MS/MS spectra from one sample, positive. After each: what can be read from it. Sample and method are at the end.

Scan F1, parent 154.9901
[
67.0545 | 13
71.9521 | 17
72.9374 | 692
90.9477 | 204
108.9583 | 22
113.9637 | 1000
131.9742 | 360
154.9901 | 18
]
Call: Reads as inorganic or metal-containing ion. Observed at 313 s.

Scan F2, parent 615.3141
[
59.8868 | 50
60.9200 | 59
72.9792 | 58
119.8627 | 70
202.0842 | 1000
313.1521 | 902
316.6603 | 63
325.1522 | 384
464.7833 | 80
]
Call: Likely Urobilinogen, CCC1=C(C)C(Cc2[nH]c(Cc3[nH]c(CC4NC(=O)C(C)=C4CC)c(C)c3CCC(=O)O)c(CCC(=O)O)c2C)NC1=O (C33H44N4O6, [M+Na]+). Observed at 303 s.
Possible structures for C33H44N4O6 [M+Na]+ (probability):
  72% Urobilinogen, CCC1=C(C)C(Cc2[nH]c(Cc3[nH]c(CC4NC(=O)C(C)=C4CC)c(C)c3CCC(=O)O)c(CCC(=O)O)c2C)NC1=O
  8% CCC1=C(C)C(Cc2[nH]c(Cc3[nH]c(CC4NC(=O)C(CC)=C4C)c(C)c3CCC(=O)O)c(CCC(=O)O)c2C)NC1=O
  20% not listed
Fragment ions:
  325.1522 C17H22N2NaO3+
  313.1521 C16H22N2NaO3+
  202.0842 C10H13NNaO2+

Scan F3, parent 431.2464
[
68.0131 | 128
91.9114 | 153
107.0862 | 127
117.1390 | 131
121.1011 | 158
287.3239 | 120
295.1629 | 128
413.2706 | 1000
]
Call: Fragments with one fitting formula: 121.1011 C9H13+, 117.1390 C6H17N2+, 68.0131 C3H2NO+. Observed at 308 s.

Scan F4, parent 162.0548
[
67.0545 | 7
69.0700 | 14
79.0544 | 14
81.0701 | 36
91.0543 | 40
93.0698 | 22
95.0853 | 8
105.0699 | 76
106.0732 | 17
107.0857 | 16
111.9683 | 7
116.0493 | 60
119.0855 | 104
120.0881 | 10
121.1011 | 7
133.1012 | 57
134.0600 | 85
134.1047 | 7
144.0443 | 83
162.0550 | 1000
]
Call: Likely formula C9H7NO2 ([M+H]+, ion C9H8NO2+). Observed at 312 s.

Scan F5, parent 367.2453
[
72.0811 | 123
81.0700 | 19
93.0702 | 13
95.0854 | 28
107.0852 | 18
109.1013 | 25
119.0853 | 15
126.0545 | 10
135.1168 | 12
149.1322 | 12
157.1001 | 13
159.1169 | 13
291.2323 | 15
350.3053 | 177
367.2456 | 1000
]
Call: Tentative composition C19H36NaO5+. A better scan would help confirm this. Observed at 295 s.

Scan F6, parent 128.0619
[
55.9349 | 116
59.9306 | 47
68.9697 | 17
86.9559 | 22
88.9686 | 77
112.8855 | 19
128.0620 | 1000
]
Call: Reads as inorganic or metal-containing ion. A better scan would help confirm this. Observed at 299 s.

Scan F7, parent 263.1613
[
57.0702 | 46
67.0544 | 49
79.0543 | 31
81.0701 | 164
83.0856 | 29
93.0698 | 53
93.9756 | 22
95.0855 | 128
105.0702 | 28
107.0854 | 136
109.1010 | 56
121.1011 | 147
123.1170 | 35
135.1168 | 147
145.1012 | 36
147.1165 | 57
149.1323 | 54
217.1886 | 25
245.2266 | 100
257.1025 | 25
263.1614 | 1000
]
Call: Tentative composition C14H24NaO3+. A better scan would help confirm this. Observed at 306 s.
Fragment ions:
  263.1614 C14H24NaO3+ precursor
  149.1323 C11H17+
  147.1165 C11H15+
  145.1012 C11H13+
  135.1168 C10H15+
  123.1170 C9H15+
  121.1011 C9H13+
  109.1010 C8H13+
  107.0854 C8H11+
  105.0702 C8H9+
  95.0855 C7H11+
  93.0698 C7H9+
  83.0856 C6H11+
  81.0701 C6H9+
  79.0543 C6H7+
  67.0544 C5H7+
  57.0702 C4H9+

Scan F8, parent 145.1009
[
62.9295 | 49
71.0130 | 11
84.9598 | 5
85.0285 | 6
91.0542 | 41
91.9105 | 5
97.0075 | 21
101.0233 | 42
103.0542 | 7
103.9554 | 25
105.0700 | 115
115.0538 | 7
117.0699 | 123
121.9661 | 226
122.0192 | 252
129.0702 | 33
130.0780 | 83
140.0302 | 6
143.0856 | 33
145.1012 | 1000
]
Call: The ion is C11H13+. A better scan would help confirm this. Observed at 322 s.

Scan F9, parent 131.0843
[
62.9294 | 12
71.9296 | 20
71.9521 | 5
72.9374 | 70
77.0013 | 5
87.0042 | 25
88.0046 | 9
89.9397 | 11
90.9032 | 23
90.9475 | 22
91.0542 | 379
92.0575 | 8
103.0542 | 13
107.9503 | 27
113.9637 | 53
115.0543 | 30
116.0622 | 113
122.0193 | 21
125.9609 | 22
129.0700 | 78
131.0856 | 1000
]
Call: Fragments with one fitting formula: 129.0700 C10H9+, 115.0543 C9H7+, 91.0542 C7H7+. Observed at 295 s.

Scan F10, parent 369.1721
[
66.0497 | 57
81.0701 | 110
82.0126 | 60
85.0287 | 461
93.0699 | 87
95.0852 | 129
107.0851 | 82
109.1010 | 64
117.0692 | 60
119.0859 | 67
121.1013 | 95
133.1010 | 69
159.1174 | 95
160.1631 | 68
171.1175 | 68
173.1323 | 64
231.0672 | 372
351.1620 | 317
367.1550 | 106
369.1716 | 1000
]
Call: Tentative composition C19H29O5S+. A better scan would help confirm this. Observed at 321 s.
Fragment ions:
  369.1716 C19H29O5S+ precursor
  351.1620 C19H27O4S+
  173.1323 C13H17+
  171.1175 C13H15+
  159.1174 C12H15+
  133.1010 C10H13+
  121.1013 C9H13+
  119.0859 C9H11+
  117.0692 C9H9+
  109.1010 C8H13+
  107.0851 C8H11+
  95.0852 C7H11+
  93.0699 C7H9+
  85.0287 C4H5O2+
  81.0701 C6H9+

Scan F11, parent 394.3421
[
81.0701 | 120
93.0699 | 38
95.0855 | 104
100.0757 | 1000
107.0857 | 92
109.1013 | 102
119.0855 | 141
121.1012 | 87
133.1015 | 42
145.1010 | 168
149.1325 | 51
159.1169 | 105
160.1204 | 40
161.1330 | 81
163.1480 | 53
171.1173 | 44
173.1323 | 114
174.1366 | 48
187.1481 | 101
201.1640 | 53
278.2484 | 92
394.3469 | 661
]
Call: Candidate ion formulas, none certain: C23H44N3O2+ (100% of fragment height). Top candidate: [M+H]+ of C23H43N3O2. Assuming C23H44N3O2+: peaks explained: 278.2484 C18H32NO+, 201.1640 C15H21+, 187.1481 C14H19+, 173.1323 C13H17+, 171.1173 C13H15+, 163.1480 C12H19+, 161.1330 C12H17+, 159.1169 C12H15+, 149.1325 C11H17+, 145.1010 C11H13+, 133.1015 C10H13+, 121.1012 C9H13+, 119.0855 C9H11+, 109.1013 C8H13+, 107.0857 C8H11+, 100.0757 C5H10NO+, 95.0855 C7H11+, 81.0701 C6H9+. Observed at 296 s.

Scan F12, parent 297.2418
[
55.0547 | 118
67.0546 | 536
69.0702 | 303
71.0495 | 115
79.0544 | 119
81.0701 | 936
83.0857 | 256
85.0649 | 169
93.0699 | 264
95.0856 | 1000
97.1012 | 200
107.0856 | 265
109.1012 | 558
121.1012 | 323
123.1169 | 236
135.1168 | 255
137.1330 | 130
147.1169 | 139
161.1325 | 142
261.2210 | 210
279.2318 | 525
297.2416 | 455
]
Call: A weak lead: FA 18:1;O2, C18H34O4, [M+H-H2O]+. Observed at 318 s.
Fragment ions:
  297.2416 C18H33O3+ precursor
  279.2318 C18H31O2+
  261.2210 C18H29O+
  161.1325 C12H17+
  147.1169 C11H15+
  137.1330 C10H17+
  135.1168 C10H15+
  123.1169 C9H15+
  121.1012 C9H13+
  109.1012 C8H13+
  107.0856 C8H11+
  97.1012 C7H13+
  95.0856 C7H11+
  93.0699 C7H9+
  85.0649 C5H9O+
  83.0857 C6H11+
  81.0701 C6H9+
  79.0544 C6H7+
  71.0495 C4H7O+
  69.0702 C5H9+
  67.0546 C5H7+
  55.0547 C4H7+

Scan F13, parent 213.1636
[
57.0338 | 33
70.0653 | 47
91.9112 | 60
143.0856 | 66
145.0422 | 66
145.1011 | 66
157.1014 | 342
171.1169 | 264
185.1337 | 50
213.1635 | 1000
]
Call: Precursor loses C2H4 to 185.1337, C3H6 to 171.1169, C4H8 to 157.1014, C5H8 to 145.1011. Fragments with one fitting formula: 171.1169 C13H15+, 157.1014 C12H13+, 145.1011 C11H13+, 143.0856 C11H11+. Observed at 290 s.

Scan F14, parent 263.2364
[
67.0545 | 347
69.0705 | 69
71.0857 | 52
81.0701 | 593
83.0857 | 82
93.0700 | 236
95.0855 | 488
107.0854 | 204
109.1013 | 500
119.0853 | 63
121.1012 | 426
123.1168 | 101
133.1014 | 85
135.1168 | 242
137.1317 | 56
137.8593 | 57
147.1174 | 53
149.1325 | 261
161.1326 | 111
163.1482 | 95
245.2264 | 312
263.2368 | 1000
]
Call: The ion is C18H31O+. Observed at 310 s.
Fragment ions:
  263.2368 C18H31O+ precursor
  245.2264 C18H29+
  163.1482 C12H19+
  161.1326 C12H17+
  149.1325 C11H17+
  147.1174 C11H15+
  137.1317 C10H17+
  135.1168 C10H15+
  133.1014 C10H13+
  123.1168 C9H15+
  121.1012 C9H13+
  119.0853 C9H11+
  109.1013 C8H13+
  107.0854 C8H11+
  95.0855 C7H11+
  93.0700 C7H9+
  83.0857 C6H11+
  81.0701 C6H9+
  71.0857 C5H11+
  69.0705 C5H9+
  67.0545 C5H7+

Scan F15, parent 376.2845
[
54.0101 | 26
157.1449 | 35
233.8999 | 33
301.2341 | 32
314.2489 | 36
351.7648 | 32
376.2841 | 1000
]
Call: Likely formula C23H37NO3 ([M+H]+, ion C23H38NO3+). Observed at 293 s.

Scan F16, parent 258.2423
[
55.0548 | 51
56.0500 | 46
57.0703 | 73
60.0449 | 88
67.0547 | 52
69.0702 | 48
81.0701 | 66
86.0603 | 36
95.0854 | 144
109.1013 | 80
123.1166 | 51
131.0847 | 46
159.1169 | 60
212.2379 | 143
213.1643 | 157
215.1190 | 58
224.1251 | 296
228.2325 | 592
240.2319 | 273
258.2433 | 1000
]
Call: Likely formula C15H31NO2 ([M+H]+, ion C15H32NO2+). Observed at 312 s.
Fragment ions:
  258.2433 C15H32NO2+ precursor
  240.2319 C15H30NO+
  228.2325 C14H30NO+
  212.2379 C14H30N+
  123.1166 C9H15+
  109.1013 C8H13+
  95.0854 C7H11+
  86.0603 C4H8NO+
  81.0701 C6H9+
  69.0702 C5H9+
  67.0547 C5H7+
  60.0449 C2H6NO+
  57.0703 C4H9+
  56.0500 C3H6N+
  55.0548 C4H7+

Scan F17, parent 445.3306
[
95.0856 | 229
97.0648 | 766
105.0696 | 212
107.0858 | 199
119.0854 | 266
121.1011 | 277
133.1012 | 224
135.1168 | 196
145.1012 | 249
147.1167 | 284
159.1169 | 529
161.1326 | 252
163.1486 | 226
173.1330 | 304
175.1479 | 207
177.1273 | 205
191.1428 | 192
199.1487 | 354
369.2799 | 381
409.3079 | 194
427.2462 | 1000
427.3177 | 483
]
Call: Likely formula C28H44O4 ([M+H]+, ion C28H45O4+). Observed at 289 s.
Fragment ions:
  369.2799 C25H37O2+
  199.1487 C15H19+
  191.1428 C13H19O+
  177.1273 C12H17O+
  175.1479 C13H19+
  173.1330 C13H17+
  163.1486 C12H19+
  161.1326 C12H17+
  159.1169 C12H15+
  147.1167 C11H15+
  145.1012 C11H13+
  135.1168 C10H15+
  133.1012 C10H13+
  121.1011 C9H13+
  119.0854 C9H11+
  107.0858 C8H11+
  105.0696 C8H9+
  97.0648 C6H9O+
  95.0856 C7H11+

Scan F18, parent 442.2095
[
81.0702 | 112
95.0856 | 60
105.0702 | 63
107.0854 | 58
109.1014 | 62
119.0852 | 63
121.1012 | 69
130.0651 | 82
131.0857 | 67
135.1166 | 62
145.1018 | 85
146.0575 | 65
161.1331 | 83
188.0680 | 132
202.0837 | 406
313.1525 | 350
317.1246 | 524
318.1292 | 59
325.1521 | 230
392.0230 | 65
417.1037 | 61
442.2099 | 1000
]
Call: Likely formula C25H29N3O3 ([M+Na]+, ion C25H29N3NaO3+). Observed at 288 s.
Fragment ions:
  442.2099 C25H29N3NaO3+ precursor
  325.1521 C17H22N2NaO3+
  313.1525 C16H22N2NaO3+
  202.0837 C10H13NNaO2+
  188.0680 C9H11NNaO2+
  161.1331 C12H17+
  146.0575 C7H9NNaO+
  145.1018 C11H13+
  135.1166 C10H15+
  131.0857 C10H11+
  130.0651 C9H8N+
  121.1012 C9H13+
  119.0852 C9H11+
  109.1014 C8H13+
  107.0854 C8H11+
  105.0702 C8H9+
  95.0856 C7H11+
  81.0702 C6H9+

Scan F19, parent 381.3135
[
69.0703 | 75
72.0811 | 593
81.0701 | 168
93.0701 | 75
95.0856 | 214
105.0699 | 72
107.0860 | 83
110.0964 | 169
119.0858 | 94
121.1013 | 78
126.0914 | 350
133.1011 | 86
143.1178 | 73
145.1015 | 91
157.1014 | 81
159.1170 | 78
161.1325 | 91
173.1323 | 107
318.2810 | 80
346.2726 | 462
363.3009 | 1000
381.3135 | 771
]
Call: Fragments with one fitting formula: 173.1323 C13H17+, 161.1325 C12H17+, 159.1170 C12H15+, 157.1014 C12H13+, 145.1015 C11H13+, 143.1178 C7H15N2O+, 133.1011 C10H13+, 126.0914 C7H12NO+, 121.1013 C9H13+, 119.0858 C9H11+, 110.0964 C7H12N+, 107.0860 C8H11+, 105.0699 C8H9+, 95.0856 C7H11+, 93.0701 C7H9+, 81.0701 C6H9+, 72.0811 C4H10N+, 69.0703 C5H9+. Observed at 301 s.

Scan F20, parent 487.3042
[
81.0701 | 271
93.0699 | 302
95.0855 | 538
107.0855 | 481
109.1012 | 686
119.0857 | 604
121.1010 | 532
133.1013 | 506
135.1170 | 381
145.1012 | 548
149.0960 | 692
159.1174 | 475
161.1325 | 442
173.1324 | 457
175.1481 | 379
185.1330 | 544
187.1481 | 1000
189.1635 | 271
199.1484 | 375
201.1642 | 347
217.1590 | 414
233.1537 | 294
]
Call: The ion is C29H43O6+. A better scan would help confirm this. Observed at 291 s.
Fragment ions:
  233.1537 C15H21O2+
  217.1590 C15H21O+
  201.1642 C15H21+
  199.1484 C15H19+
  189.1635 C14H21+
  187.1481 C14H19+
  185.1330 C14H17+
  175.1481 C13H19+
  173.1324 C13H17+
  161.1325 C12H17+
  159.1174 C12H15+
  149.0960 C10H13O+
  145.1012 C11H13+
  135.1170 C10H15+
  133.1013 C10H13+
  121.1010 C9H13+
  119.0857 C9H11+
  109.1012 C8H13+
  107.0855 C8H11+
  95.0855 C7H11+
  93.0699 C7H9+
  81.0701 C6H9+

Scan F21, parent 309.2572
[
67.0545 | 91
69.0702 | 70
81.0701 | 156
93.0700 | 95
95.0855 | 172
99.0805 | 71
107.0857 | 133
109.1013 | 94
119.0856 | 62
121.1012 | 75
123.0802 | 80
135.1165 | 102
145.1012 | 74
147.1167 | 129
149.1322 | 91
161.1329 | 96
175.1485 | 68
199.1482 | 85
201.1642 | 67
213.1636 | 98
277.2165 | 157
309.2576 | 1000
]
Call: Tentative composition C23H33+. A better scan would help confirm this. Observed at 306 s.
Fragment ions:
  309.2576 C23H33+ precursor
  213.1636 C16H21+
  201.1642 C15H21+
  199.1482 C15H19+
  175.1485 C13H19+
  161.1329 C12H17+
  149.1322 C11H17+
  147.1167 C11H15+
  145.1012 C11H13+
  135.1165 C10H15+
  121.1012 C9H13+
  119.0856 C9H11+
  109.1013 C8H13+
  107.0857 C8H11+
  95.0855 C7H11+
  93.0700 C7H9+
  81.0701 C6H9+
  69.0702 C5H9+
  67.0545 C5H7+

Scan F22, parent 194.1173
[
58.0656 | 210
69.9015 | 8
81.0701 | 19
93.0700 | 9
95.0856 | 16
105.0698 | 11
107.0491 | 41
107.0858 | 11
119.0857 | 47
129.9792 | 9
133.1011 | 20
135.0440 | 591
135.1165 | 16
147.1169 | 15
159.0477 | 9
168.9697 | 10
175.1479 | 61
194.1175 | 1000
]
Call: [M]+ of C11H16NO2; best candidate, uncertain: (4-carboxyphenyl)methyl-trimethylazanium, C[N+](C)(C)Cc1ccc(C(=O)O)cc1. Observed at 303 s.
Possible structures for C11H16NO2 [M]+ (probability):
  56% (4-carboxyphenyl)methyl-trimethylazanium, C[N+](C)(C)Cc1ccc(C(=O)O)cc1
  6% (3-carboxyphenyl)methyl-trimethylazanium, C[N+](C)(C)Cc1cccc(C(=O)O)c1
  38% not listed
Fragment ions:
  194.1175 C11H16NO2+ precursor
  135.0440 C8H7O2+
  119.0857 C9H11+
  107.0491 C7H7O+
  58.0656 C3H8N+

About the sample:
Species: Mus musculus
Acquired on: Q Exactive
This injection: latitude and longitude as deposited: 40.10 N, 107.25 W; time: day -1; treatment: vehicle (borate-buffered saline); social defeat: SD; setting: normal light:dark cycle; material: feces; method: C18 reverse phase, positive mode, Q Exactive; strain: C57BL/6N
Study: ONR Primary - Stool
Tags: GNPS, stool, sleep, metabolomics
